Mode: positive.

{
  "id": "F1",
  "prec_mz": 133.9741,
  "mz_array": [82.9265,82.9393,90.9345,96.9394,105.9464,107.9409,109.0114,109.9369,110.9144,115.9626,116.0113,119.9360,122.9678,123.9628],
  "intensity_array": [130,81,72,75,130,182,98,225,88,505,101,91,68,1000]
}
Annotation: Reads as inorganic or metal-containing ion. This scan alone may not settle the call. Elutes at 14.7 min.

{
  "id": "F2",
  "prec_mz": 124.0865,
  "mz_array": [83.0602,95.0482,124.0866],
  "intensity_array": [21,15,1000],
  "annotation": ["C4H7N2+ (loss of C2H3N)","","C6H10N3+ (precursor)"]
}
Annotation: The ion is C6H10N3+. This scan alone may not settle the call. Elutes at 13.7 min.

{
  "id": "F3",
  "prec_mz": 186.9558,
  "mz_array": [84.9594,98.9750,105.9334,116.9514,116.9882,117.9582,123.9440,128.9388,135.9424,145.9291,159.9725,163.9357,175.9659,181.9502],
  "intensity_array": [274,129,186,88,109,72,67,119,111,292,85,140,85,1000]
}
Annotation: Reads as inorganic or metal-containing ion. This scan alone may not settle the call. Elutes at 14.8 min.

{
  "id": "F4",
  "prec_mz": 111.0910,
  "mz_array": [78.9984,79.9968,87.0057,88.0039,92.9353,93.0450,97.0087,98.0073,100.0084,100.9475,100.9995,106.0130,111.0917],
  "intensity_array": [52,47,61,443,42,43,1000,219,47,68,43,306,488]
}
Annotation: Ion formula probably C6H11N2+. This scan alone may not settle the call. Some main peaks are unassigned, so the spectrum may be mixed. Elutes at 14.6 min.

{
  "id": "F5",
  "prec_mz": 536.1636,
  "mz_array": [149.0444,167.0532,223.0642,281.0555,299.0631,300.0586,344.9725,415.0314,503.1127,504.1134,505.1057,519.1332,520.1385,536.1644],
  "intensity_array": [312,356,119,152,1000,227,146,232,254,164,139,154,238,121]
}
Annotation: Reads as siloxane background ion. This scan alone may not settle the call. Elutes at 13.5 min.

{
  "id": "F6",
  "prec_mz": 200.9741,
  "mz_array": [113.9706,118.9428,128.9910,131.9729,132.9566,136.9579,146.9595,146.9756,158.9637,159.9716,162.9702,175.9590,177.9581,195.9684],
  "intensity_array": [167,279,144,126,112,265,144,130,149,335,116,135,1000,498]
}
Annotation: Reads as inorganic or metal-containing ion. This scan alone may not settle the call. Elutes at 15.0 min.

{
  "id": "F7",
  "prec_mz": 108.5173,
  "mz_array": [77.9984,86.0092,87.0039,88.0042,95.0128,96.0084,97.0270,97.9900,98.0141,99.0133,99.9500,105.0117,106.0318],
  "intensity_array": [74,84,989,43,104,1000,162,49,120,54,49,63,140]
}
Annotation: Not annotated. Elutes at 14.8 min.

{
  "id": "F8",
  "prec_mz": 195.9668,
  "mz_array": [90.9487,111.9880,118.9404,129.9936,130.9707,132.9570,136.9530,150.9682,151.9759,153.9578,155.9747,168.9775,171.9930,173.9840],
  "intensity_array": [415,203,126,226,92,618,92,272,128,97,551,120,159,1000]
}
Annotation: Reads as inorganic or metal-containing ion. This scan alone may not settle the call. Elutes at 15.0 min.

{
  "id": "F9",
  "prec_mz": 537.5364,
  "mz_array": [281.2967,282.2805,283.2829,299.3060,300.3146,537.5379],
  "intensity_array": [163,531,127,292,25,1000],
  "annotation": ["C18H37N2+","C18H36NO+","","C18H39N2O+","","C34H69N2O2+ (precursor)"]
}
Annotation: Tentatively N-[2-(hexadecanoylamino)ethyl]hexadecanamide, CCCCCCCCCCCCCCCC(=O)NCCNC(=O)CCCCCCCCCCCCCCC or a related isomer (C34H68N2O2, [M+H]+). Likely class: Fatty Acyls. Elutes at 14.3 min.
Chance of each structure for C34H68N2O2 [M+H]+: 0.66 N-[2-(hexadecanoylamino)ethyl]hexadecanamide, CCCCCCCCCCCCCCCC(=O)NCCNC(=O)CCCCCCCCCCCCCCC | 0.34 other

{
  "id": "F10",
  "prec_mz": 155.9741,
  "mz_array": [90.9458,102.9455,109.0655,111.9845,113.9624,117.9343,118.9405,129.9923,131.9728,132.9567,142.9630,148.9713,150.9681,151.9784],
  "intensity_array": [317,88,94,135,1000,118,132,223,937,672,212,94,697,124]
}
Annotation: Reads as inorganic or metal-containing ion. Elutes at 14.9 min.

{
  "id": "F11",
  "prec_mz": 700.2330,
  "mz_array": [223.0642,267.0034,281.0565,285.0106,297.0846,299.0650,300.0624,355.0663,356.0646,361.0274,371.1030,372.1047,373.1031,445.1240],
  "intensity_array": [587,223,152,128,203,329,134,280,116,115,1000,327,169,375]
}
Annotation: Reads as siloxane background ion. Elutes at 13.8 min.

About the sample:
Organism or sample type: Citrus medica
Acquired on: maXis 4G
Sample: strain: Citron; extract: ethanol; material: leaf
Study: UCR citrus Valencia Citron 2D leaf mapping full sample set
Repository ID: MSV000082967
